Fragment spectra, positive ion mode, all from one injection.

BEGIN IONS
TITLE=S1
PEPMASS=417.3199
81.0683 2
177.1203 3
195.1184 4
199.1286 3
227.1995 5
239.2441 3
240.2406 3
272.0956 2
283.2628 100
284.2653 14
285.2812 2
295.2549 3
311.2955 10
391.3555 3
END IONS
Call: Candidate ion formulas, none certain: C23H45O6+ (score 0.19, explains 39%). Observed at 8.1 min.

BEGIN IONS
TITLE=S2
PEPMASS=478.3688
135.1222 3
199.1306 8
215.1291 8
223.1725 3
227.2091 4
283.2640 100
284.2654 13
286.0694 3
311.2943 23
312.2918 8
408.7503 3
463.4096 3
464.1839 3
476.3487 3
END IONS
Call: Candidate ion formulas, none certain: C32H48NO2+ (score 0.31, explains 38%). Observed at 8.0 min.

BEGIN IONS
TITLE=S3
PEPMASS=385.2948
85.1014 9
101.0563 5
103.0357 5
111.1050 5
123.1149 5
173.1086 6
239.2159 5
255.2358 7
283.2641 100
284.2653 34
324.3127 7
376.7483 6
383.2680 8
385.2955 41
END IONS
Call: Fragment formulas: 283.2641 C18H35O2+, 85.1014 C6H13+. Best ion formula, uncertain: C22H41O5+. (p = 0.66). Observed at 7.6 min.

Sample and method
Source: Homo sapiens
MS platform: maXis
Study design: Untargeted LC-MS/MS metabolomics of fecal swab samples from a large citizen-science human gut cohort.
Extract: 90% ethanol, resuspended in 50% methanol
Material: feces
Clinical group: unhealthy (not otherwise specified)
Project: AmericanGut3K dataset
